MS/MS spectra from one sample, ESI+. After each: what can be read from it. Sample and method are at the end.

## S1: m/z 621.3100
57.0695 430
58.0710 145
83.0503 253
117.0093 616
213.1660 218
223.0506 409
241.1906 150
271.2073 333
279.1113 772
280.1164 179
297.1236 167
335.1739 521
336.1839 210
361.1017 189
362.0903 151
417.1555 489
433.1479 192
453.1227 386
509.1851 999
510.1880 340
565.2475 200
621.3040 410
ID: C33H51O7P2+; most likely C33H50O7P2 as [M+H]+. No structure assigned. A better scan would help confirm this. (p = 0.84). tR 19.4 min.
Structure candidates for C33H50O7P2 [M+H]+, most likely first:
  CC(C)(C)c1ccc(OP2OCC3(CO2)COP(=O)(Oc2ccc(C(C)(C)C)cc2C(C)(C)C)OC3)c(C(C)(C)C)c1 0.10
  CC(C)(C)c1ccc(OP2(=O)CC3(CO2)COP(=O)(Oc2ccc(C(C)(C)C)cc2C(C)(C)C)OC3)c(C(C)(C)C)c1 (in silico) 0.03
  not listed 0.87

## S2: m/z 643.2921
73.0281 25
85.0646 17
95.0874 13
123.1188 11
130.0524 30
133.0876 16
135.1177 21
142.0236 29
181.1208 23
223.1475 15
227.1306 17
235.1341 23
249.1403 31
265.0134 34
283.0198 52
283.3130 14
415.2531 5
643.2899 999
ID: C33H50NaO7P2+; most likely C33H50O7P2 as [M+Na]+. No structure assigned. Another ion of the same compound would help confirm this. (p = 0.70). tR 19.5 min.

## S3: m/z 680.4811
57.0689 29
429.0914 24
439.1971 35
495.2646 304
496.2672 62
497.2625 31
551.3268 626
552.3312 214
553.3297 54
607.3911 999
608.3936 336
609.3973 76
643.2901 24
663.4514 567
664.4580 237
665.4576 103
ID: [M+NH4]+ of C42H63O4P; probably Tris(2,4-di-tert-butylphenyl)phosphate, CC(C)(C)c1ccc(OP(=O)(Oc2ccc(C(C)(C)C)cc2C(C)(C)C)Oc2ccc(C(C)(C)C)cc2C(C)(C)C)c(C(C)(C)C)c1 or a near isomer. Class: Organic phosphoric acids and derivatives. (p = 0.85). tR 19.9 min.
Structure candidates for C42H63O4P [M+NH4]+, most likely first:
  Tris(2,4-di-tert-butylphenyl)phosphate, CC(C)(C)c1ccc(OP(=O)(Oc2ccc(C(C)(C)C)cc2C(C)(C)C)Oc2ccc(C(C)(C)C)cc2C(C)(C)C)c(C(C)(C)C)c1 0.40
  not listed 0.60

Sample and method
Instrument: 6545 Q-TOF LC/MS
Run type: pooled QC
Title: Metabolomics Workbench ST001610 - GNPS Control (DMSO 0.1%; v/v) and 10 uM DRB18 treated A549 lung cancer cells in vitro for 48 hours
